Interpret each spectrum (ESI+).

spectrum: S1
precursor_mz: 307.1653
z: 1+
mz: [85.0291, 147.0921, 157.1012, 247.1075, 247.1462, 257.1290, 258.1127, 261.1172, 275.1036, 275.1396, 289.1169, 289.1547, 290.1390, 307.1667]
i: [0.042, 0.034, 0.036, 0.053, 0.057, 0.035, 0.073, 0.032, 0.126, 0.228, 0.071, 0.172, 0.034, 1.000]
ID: Mass differences fit NH3 to 290.1390, H2O to 289.1547, CH4O to 275.1396. Assigned ions: 289.1547 C16H21N2O3+, 275.1396 C15H19N2O3+, 258.1127 C15H16NO3+, 247.1075 C13H15N2O3+. C16H23N2O4+; most likely C16H22N2O4 as [M+H]+. No structure assigned. tR 4.2 min.

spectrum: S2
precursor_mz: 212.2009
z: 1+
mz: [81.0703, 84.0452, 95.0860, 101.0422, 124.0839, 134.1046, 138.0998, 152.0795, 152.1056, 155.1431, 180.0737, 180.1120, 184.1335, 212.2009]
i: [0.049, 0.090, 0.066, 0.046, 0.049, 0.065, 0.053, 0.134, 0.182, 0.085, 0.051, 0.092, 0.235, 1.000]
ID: Tentative composition C13H26NO+. tR 7.1 min.

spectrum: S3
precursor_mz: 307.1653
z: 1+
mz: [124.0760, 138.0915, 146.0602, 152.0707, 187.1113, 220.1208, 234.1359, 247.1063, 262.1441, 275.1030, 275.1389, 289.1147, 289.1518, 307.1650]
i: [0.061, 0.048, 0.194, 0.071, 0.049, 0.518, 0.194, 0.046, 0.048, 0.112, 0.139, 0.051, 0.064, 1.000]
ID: Mass differences fit CH4O to 275.1389. Tentative composition C16H23N2O4+. This spectrum alone may not be enough to confirm it. tR 4.8 min.
Chance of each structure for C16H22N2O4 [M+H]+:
COC(=O)C(CCC(=O)NCCc1ccccc1)NC(C)=O (in silico): 11%
not listed: 89%

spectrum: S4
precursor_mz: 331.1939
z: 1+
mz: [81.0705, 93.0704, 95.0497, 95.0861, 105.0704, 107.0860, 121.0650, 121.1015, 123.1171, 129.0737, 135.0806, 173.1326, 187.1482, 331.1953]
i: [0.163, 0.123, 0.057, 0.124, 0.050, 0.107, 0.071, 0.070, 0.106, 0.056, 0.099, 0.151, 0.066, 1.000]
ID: Fragments with one fitting formula: 173.1326 C13H17+, 95.0861 C7H11+, 81.0705 C6H9+. No formula scored well. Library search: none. tR 4.9 min.

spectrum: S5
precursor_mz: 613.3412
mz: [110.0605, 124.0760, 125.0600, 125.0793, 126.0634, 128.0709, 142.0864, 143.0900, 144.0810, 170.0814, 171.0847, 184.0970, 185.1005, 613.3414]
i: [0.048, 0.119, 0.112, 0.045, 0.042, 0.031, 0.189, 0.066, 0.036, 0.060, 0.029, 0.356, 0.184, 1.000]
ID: The ion is C26H54NaO14+. Another ion of the same compound would help confirm this. tR 4.5 min.

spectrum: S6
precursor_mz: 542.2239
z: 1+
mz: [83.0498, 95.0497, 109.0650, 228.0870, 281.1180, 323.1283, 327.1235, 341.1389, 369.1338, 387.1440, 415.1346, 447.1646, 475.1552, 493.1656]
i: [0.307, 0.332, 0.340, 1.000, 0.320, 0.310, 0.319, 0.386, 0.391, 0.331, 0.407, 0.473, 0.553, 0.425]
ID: Tentative composition C25H36NO12+. This spectrum alone may not be enough to confirm it. tR 6.7 min.

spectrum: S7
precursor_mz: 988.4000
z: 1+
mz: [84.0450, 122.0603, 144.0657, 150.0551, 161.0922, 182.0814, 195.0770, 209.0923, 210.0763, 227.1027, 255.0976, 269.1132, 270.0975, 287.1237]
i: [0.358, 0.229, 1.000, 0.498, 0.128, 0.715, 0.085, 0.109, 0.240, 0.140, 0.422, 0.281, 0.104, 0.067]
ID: Fragments with one fitting formula: 144.0657 C6H10NO3+, 122.0603 C7H8NO+, 84.0450 C4H6NO+. No formula scored well. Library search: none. tR 4.7 min.

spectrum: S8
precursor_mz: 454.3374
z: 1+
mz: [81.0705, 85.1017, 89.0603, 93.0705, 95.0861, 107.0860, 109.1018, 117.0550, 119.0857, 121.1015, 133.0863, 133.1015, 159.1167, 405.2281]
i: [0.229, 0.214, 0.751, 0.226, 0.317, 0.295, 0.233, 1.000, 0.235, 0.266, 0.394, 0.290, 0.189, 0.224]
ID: Tentative composition C22H48NO8+. This spectrum alone may not be enough to confirm it. tR 10.5 min.

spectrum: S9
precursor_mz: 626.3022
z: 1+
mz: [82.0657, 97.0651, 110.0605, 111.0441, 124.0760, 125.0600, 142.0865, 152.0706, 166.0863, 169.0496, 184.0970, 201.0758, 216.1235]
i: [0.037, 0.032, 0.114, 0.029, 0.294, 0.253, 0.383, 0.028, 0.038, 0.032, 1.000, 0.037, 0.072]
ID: Fragments with one fitting formula: 142.0865 C7H12NO2+, 125.0600 C7H9O2+, 124.0760 C7H10NO+. Ranked ion formulas (unconfirmed): C27H48NO15+ 0.90. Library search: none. tR 5.1 min.

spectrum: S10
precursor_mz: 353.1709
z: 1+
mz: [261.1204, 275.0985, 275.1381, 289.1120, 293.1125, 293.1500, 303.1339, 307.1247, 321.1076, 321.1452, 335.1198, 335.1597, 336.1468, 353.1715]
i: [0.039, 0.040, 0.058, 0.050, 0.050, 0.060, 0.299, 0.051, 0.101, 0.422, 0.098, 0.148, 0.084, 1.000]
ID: Mass differences fit CH4O to 321.1452, C2H4O2 to 293.1500. Ranked ion formulas (unconfirmed): C17H25N2O6+ 0.93. If right, neutral C17H24N2O6, [M+H]+. If C17H25N2O6+: peaks explained: 321.1452 C16H21N2O5+, 303.1339 C16H19N2O4+. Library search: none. tR 3.9 min.

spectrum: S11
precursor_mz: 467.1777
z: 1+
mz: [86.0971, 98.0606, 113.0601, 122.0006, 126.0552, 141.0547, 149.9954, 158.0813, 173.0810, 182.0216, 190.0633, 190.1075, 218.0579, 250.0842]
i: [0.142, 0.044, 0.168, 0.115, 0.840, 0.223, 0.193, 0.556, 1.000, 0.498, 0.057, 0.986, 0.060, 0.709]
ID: Fragments with one fitting formula: 158.0813 C7H12NO3+, 141.0547 C7H9O3+, 126.0552 C6H8NO2+. Ranked ion formulas (unconfirmed): C20H27N4O9+ 0.35. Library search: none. tR 6.7 min.

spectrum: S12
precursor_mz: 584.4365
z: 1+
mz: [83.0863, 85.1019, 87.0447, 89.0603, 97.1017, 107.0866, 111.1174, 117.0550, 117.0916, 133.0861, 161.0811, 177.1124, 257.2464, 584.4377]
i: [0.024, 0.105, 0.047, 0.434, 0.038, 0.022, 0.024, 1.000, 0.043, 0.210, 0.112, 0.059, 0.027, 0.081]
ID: Tentatively CCCCCCCCCCCCOCCOCCOCCOCCOCCOCCOCCOCC(=O)OC or a related isomer (C29H58O10, [M+NH4]+). Class: Carboxylic acids and derivatives. tR 11.0 min.
Chance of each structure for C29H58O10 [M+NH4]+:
CCCCCCCCCCCCOCCOCCOCCOCCOCCOCCOCCOCC(=O)OC: 60%
not listed: 40%

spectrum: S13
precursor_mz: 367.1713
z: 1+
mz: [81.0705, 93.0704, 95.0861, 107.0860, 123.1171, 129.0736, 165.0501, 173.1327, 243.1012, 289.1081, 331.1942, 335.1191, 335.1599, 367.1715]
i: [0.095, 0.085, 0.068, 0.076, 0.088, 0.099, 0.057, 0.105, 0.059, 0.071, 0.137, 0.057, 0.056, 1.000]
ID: Mass differences fit HCl to 331.1942. Fragments with one fitting formula: 173.1327 C13H17+, 123.1171 C9H15+, 81.0705 C6H9+. No formula scored well. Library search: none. tR 5.4 min.

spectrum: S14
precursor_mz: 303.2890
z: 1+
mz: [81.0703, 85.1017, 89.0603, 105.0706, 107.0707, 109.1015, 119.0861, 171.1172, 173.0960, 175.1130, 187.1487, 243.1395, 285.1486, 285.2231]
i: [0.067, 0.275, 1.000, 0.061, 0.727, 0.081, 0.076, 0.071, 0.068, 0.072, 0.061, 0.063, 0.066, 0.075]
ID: Peaks explained: 109.1015 C8H13+, 107.0707 C4H11O3+, 85.1017 C6H13+, 81.0703 C6H9+. Tentative composition C18H39O3+. tR 11.3 min.
Chance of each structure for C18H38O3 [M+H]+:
2-(2-tetradecoxyethoxy)ethanol, CCCCCCCCCCCCCCOCCOCCO: 29%
2-methoxy-3-tetradecoxypropan-1-ol, CCCCCCCCCCCCCCOCC(CO)OC: 8%
1-methoxy-3-tetradecoxypropan-2-ol, CCCCCCCCCCCCCCOCC(O)COC: 4%
not listed: 59%

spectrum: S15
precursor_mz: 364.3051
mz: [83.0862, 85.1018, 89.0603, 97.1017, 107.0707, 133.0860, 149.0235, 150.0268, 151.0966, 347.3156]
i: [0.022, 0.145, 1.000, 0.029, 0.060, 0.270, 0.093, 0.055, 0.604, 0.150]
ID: Tentatively 2-[2-(2-dodecoxyethoxy)ethoxy]ethyl formate, CCCCCCCCCCCCOCCOCCOCCOC=O or a related isomer (C19H38O5, [M+NH4]+). tR 11.3 min.
Chance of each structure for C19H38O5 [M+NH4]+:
2-[2-(2-dodecoxyethoxy)ethoxy]ethyl formate, CCCCCCCCCCCCOCCOCCOCCOC=O: 58%
not listed: 42%

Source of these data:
Source given for the study: environmental samples
Acquired on: Q Exactive
Preparation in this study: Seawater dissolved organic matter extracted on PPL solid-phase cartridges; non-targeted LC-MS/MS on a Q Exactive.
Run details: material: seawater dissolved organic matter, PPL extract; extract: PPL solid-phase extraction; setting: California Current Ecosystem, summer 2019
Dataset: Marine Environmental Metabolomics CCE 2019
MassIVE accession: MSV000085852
